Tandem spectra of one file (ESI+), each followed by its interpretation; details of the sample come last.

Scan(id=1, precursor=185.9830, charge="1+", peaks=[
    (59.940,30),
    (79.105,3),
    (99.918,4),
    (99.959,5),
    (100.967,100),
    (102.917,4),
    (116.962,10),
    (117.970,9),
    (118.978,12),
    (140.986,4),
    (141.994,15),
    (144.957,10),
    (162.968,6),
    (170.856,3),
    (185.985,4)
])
Likely inorganic or metal-containing ion. Retention 8.8 min. Collision energy 50.

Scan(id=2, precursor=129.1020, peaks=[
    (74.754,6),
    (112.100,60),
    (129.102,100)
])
C6H13N2O+; most likely C6H12N2O as [M+H]+. No structure assigned. This scan alone may not settle the call. Retention 8.8 min. Collision energy 50.
Ranked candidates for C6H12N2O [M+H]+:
NC1CCCCNC1=O, p=0.20
something else, p=0.80

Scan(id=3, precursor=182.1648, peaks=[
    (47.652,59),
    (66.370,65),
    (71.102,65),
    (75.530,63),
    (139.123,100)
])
C10H20N3+; most likely C10H19N3 as [M+H]+. No structure assigned. Some main peaks are unassigned, so the spectrum may be mixed. Retention 8.8 min. Collision energy 50.

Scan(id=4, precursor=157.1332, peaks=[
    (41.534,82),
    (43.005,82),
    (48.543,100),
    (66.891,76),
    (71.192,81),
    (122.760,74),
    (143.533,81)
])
Best ion formula, uncertain: C8H17N2O+. This scan alone may not settle the call. Some main peaks are unassigned, so the spectrum may be mixed. Retention 8.8 min. Collision energy 50.

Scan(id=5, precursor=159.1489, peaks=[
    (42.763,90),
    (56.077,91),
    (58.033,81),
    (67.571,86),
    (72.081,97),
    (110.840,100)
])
C8H19N2O+; most likely C8H18N2O as [M+H]+. No structure assigned. Some main peaks are unassigned, so the spectrum may be mixed. The spectrum may be mixed. Retention 8.8 min. Collision energy 50.

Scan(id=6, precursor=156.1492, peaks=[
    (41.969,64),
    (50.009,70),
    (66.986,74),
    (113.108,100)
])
Best ion formula, uncertain: C8H18N3+. Some main peaks are unassigned, so the spectrum may be mixed. Retention 8.8 min. Collision energy 50.

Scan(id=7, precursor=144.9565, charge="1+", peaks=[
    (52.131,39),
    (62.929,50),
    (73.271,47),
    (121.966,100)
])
Likely inorganic or metal-containing ion. This scan alone may not settle the call. Retention 8.8 min. Collision energy 50.

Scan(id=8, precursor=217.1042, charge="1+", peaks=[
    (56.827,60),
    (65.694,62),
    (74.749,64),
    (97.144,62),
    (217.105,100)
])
Likely inorganic or metal-containing ion. This scan alone may not settle the call. Retention 8.8 min. Collision energy 50.

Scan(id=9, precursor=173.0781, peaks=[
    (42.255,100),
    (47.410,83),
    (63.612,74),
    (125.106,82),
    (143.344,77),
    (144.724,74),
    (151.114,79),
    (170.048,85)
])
Composition C6H14NaO4+; not identified further. Another ion of the same compound would help confirm this. Some main peaks are unassigned, so the spectrum may be mixed. Retention 8.8 min. Collision energy 50.

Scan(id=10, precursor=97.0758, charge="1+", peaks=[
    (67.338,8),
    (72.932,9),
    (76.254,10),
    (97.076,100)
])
Composition C5H9N2+; not identified further. This scan alone may not settle the call. Retention 8.8 min. Collision energy 50.

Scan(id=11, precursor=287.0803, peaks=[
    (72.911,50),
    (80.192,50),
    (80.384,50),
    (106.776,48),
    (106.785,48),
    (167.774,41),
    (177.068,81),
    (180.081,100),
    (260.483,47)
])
Best ion formula, uncertain: C9H21O6P2+. This scan alone may not settle the call. Some main peaks are unassigned, so the spectrum may be mixed. Retention 8.8 min. Collision energy 50.

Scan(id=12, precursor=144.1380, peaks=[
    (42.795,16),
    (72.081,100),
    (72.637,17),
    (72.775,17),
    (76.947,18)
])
C8H18NO+; most likely C8H17NO as [M+H]+. No structure assigned. This scan alone may not settle the call. The spectrum may be mixed. Retention 8.8 min. Collision energy 50.
Peaks:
72.081: C4H10N+ (loss of C4H8O)

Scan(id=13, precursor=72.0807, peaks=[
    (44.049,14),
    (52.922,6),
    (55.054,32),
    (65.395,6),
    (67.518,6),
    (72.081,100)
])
C4H10N+; most likely C4H9N as [M+H]+. No structure assigned. Retention 8.8 min. Collision energy 50.
Peaks:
44.049: C2H6N+ (loss of C2H4)
55.054: C4H7+ (loss of NH3)
72.081: C4H10N+ precursor
Ranked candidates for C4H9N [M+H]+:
Pyrrolidine, C1CCNC1, p=0.13
but-1-en-2-amine, C=C(N)CC, p=0.03
N-methylprop-1-en-2-amine, C=C(C)NC, p=0.03
something else, p=0.81

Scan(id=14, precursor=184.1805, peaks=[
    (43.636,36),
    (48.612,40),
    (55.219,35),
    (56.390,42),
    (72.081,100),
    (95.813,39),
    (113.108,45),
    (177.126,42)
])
Composition C10H22N3+; not identified further. Some main peaks are unassigned, so the spectrum may be mixed. Retention 8.8 min. Collision energy 50.

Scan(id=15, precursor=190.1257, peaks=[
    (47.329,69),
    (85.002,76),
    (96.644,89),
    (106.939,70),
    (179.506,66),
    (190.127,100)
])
Composition C9H20NOS+; not identified further. This scan alone may not settle the call. Some main peaks are unassigned, so the spectrum may be mixed. Retention 8.8 min. Collision energy 50.

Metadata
Acquired on: Thermo Orbitrap Exploris 240
Run type: blank
Title: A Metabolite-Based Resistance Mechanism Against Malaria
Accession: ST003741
